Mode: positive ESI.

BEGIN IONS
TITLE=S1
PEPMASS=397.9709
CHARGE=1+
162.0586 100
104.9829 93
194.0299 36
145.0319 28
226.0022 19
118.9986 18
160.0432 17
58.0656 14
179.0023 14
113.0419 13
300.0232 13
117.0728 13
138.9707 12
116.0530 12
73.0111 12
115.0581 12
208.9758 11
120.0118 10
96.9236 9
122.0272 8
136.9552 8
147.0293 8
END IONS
By mass alone: 147.0293 C5H7O5+, 58.0656 C3H8N+. Observed at 433 s.

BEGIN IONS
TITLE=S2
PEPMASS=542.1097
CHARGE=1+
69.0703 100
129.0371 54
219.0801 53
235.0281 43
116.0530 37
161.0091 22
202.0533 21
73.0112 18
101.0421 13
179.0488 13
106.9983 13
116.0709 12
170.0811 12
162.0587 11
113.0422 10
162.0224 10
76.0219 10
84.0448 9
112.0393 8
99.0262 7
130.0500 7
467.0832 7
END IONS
Tentative formulas, best first: C24H25NNaO10S+ 0.34. By mass alone: 170.0811 C8H12NO3+, 130.0500 C5H8NO3+, 116.0709 C5H10NO2+, 112.0393 C5H6NO2+, 84.0448 C4H6NO+, 69.0703 C5H9+. Observed at 441 s.

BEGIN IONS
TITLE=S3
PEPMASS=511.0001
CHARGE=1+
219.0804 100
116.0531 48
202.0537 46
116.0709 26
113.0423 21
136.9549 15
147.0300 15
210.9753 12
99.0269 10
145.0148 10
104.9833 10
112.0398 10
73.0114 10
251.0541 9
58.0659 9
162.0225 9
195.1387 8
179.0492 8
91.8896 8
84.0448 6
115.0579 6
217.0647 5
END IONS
By mass alone: 116.0709 C5H10NO2+, 112.0398 C5H6NO2+, 84.0448 C4H6NO+. Observed at 443 s.

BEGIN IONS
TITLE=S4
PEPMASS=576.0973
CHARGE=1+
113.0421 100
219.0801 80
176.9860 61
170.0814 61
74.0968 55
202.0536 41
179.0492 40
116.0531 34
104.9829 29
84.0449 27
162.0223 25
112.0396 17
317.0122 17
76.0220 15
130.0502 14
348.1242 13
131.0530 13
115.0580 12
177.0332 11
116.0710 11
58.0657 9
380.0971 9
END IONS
By mass alone: 170.0814 C8H12NO3+, 130.0502 C5H8NO3+, 116.0710 C5H10NO2+, 112.0396 C5H6NO2+, 84.0449 C4H6NO+, 74.0968 C4H12N+, 58.0657 C3H8N+. Possible markers: 84.0449 (glutamate or glutamine fragment). Observed at 445 s.

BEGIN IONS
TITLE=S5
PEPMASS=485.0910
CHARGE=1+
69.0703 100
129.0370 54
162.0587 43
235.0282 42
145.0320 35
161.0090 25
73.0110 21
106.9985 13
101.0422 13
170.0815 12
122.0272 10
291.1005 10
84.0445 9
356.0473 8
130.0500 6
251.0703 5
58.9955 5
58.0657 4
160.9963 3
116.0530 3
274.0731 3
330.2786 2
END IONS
Tentative formulas, best first: C16H25N2O11S2+ 0.27. By mass alone: 170.0815 C8H12NO3+, 130.0500 C5H8NO3+, 84.0445 C4H6NO+, 69.0703 C5H9+. Observed at 446 s.

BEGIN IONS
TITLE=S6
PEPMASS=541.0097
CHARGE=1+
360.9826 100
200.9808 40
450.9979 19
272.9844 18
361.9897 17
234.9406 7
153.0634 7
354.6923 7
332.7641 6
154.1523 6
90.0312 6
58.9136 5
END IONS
Reads as inorganic or metal-containing ion. Estimated probability 0.65. Observed at 446 s.

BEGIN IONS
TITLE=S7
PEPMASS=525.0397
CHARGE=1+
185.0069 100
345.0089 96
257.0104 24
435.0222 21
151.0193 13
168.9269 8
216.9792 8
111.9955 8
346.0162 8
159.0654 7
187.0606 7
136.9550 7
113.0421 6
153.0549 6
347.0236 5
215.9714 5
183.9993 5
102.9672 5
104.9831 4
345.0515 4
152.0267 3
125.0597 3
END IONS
By mass alone: 159.0654 C7H11O4+, 153.0549 C8H9O3+. Observed at 447 s.

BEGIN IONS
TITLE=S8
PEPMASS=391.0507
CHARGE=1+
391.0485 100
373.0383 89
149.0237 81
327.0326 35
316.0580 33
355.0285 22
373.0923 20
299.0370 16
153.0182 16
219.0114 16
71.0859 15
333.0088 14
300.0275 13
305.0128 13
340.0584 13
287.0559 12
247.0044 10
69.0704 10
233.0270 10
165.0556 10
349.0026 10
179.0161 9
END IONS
Losses from the precursor: 2 H2O to 355.0285, C3H6 to 349.0026. By mass alone: 71.0859 C5H11+, 69.0704 C5H9+. Observed at 449 s.

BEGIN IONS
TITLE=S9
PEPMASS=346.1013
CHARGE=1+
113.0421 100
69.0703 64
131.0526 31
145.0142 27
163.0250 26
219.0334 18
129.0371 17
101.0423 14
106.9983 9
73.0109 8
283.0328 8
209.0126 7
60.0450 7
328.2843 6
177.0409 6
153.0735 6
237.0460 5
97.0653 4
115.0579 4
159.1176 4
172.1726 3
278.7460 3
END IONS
By mass alone: 69.0703 C5H9+, 60.0450 C2H6NO+. Observed at 457 s.

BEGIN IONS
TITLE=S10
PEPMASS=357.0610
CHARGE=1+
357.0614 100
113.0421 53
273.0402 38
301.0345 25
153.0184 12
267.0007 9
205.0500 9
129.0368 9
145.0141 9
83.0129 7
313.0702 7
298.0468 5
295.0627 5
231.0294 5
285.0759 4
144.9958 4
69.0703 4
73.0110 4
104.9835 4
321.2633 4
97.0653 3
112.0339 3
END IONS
Tentative composition C18H13O8+. Estimated probability 0.53. Observed at 458 s.
Peak assignments: m/z 83.0129 C4H3O2+ | m/z 145.0141 C5H5O5+ | m/z 153.0184 C7H5O4+ | m/z 205.0500 C11H9O4+ | m/z 231.0294 C12H7O5+ | m/z 273.0402 C14H9O6+ | m/z 285.0759 C16H13O5+ | m/z 301.0345 C15H9O7+ | m/z 313.0702 C17H13O6+ | m/z 357.0614 C18H13O8+ (precursor)

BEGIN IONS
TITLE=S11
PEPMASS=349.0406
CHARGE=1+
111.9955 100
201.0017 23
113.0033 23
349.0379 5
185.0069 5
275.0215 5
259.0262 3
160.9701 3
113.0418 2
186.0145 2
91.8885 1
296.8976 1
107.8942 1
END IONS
Tentative formulas, best first: C16H14ClN2O3S+ 0.08. Observed at 459 s.

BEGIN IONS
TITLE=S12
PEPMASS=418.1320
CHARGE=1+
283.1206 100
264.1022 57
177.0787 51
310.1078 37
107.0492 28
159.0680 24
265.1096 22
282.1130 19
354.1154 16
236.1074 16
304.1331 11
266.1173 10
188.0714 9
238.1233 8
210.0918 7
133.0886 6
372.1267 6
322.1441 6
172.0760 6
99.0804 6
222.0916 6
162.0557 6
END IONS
Tentative formulas, best first: C21H24NO6S+ 0.81. The first would be C21H23NO6S as [M+H]+. Under C21H24NO6S+: assigned ions: 372.1267 C20H22NO4S+, 354.1154 C20H20NO3S+, 322.1441 C20H20NO3+, 310.1078 C18H16NO4+, 304.1331 C20H18NO2+, 282.1130 C17H16NO3+, 266.1173 C17H16NO2+, 264.1022 C17H14NO2+, 238.1233 C16H16NO+, 236.1074 C16H14NO+, 222.0916 C15H12NO+, 210.0918 C14H12NO+, 188.0714 C11H10NO2+, 172.0760 C11H10NO+, 162.0557 C9H8NO2+, 107.0492 C7H7O+, 99.0804 C6H11O+. Losses from the precursor: CH2O2 + H2O to 354.1154. Observed at 466 s.

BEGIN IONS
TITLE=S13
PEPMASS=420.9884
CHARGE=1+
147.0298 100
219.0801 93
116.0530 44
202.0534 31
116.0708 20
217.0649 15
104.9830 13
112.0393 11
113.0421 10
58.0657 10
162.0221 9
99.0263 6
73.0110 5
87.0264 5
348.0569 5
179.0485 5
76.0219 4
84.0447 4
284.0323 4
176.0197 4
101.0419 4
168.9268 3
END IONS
By mass alone: 116.0708 C5H10NO2+, 112.0393 C5H6NO2+, 58.0657 C3H8N+. Observed at 468 s.

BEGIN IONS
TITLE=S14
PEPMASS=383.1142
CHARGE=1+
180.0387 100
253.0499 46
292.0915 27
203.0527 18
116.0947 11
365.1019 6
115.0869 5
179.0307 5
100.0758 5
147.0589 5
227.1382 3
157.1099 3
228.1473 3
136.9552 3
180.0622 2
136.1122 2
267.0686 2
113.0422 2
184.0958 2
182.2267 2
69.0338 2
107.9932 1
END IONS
Tentative formulas, best first: C14H19N6O5S+ 0.38. By mass alone: 115.0869 C5H11N2O+. Observed at 468 s.

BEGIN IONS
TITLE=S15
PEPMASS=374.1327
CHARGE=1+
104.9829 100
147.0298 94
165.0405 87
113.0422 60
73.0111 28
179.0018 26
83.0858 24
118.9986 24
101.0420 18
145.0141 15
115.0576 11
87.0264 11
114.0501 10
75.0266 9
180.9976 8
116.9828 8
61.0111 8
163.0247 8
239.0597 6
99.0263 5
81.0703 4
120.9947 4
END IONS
By mass alone: 165.0405 C6H5N4O2+, 83.0858 C6H11+. Observed at 471 s.

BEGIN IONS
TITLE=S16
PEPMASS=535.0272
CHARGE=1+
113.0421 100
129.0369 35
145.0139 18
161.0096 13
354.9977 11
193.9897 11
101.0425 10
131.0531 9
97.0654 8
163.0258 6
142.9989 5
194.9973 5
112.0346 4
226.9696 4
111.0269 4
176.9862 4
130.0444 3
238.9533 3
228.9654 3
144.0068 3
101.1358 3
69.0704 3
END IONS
By mass alone: 145.0139 C5H5O5+, 97.0654 C6H9O+. Observed at 473 s.

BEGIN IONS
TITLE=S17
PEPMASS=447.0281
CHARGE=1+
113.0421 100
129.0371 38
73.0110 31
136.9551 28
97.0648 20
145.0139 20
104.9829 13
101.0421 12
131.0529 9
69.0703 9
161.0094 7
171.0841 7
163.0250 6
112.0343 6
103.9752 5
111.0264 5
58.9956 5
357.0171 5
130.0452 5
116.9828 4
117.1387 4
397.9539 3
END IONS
Tentative formulas, best first: C14H15N4O9S2+ 0.60. The first would be C14H14N4O9S2 as [M+H]+. Under C14H15N4O9S2+: fragment formulas: 136.9551 C2HO5S+, 131.0529 C6H11OS+, 129.0371 C6H9OS+, 113.0421 C6H9S+, 111.0264 C6H7S+, 101.0421 C5H9S+, 97.0648 C6H9O+, 73.0110 C3H5S+, 69.0703 C5H9+, 58.9956 C2H3S+. Observed at 474 s.

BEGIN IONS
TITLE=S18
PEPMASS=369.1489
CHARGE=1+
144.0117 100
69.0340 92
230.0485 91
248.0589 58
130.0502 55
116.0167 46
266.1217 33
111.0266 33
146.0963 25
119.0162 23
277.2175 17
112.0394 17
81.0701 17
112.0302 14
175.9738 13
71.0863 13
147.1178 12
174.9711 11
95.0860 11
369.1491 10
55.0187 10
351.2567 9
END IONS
Tentative formulas, best first: C17H25N2O5S+ 0.39. By mass alone: 146.0963 C10H12N+, 130.0502 C5H8NO3+, 112.0394 C5H6NO2+, 95.0860 C7H11+, 81.0701 C6H9+, 69.0340 C4H5O+. Observed at 475 s.

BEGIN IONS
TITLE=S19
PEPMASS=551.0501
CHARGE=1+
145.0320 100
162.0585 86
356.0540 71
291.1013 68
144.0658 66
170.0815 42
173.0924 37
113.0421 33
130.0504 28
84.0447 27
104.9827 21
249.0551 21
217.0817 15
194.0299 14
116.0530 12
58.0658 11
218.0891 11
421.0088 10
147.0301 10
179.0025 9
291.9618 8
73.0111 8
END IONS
By mass alone: 173.0924 C7H13N2O3+, 170.0815 C8H12NO3+, 144.0658 C6H10NO3+, 130.0504 C5H8NO3+, 84.0447 C4H6NO+, 58.0658 C3H8N+. Possible markers: 84.0447 (glutamate or glutamine fragment). Observed at 475 s.

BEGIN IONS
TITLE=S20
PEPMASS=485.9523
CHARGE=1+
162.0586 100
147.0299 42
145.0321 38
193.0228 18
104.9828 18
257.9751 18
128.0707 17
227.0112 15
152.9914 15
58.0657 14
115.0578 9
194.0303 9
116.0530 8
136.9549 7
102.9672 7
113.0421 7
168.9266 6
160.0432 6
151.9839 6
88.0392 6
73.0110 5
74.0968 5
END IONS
By mass alone: 128.0707 C6H10NO2+, 88.0392 C3H6NO2+, 58.0657 C3H8N+. Observed at 479 s.

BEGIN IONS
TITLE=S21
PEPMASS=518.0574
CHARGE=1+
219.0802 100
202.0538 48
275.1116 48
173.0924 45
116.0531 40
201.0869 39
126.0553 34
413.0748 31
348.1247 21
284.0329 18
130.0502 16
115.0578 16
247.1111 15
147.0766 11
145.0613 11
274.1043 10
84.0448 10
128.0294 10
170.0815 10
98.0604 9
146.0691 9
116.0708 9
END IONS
By mass alone: 173.0924 C7H13N2O3+, 170.0815 C8H12NO3+, 147.0766 C5H11N2O3+, 145.0613 C5H9N2O3+, 130.0502 C5H8NO3+, 126.0553 C6H8NO2+, 116.0708 C5H10NO2+, 98.0604 C5H8NO+, 84.0448 C4H6NO+. Observed at 481 s.

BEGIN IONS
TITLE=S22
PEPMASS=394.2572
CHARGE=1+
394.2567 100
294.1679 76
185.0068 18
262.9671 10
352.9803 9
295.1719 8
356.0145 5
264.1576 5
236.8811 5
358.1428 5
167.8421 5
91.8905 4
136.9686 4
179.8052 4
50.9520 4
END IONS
Ion C20H37NNaO5+, likely [M+Na]+ of C20H37NO5; structure open. Another ion of the same compound would help confirm this. Estimated probability 0.87. Observed at 481 s.
Peak assignments: m/z 264.1576 C13H23NNaO3+ | m/z 294.1679 C14H25NNaO4+ | m/z 394.2567 C20H37NNaO5+ (precursor)

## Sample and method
Instrument: Q Exactive
Study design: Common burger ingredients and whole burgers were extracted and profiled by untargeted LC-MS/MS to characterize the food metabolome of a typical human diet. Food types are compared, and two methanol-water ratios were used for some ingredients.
Run details: material: Onions; method: reverse phase C18, positive ESI, Q Exactive; extract: methanol-water 1:1
Title: Burger ingredients common human diet
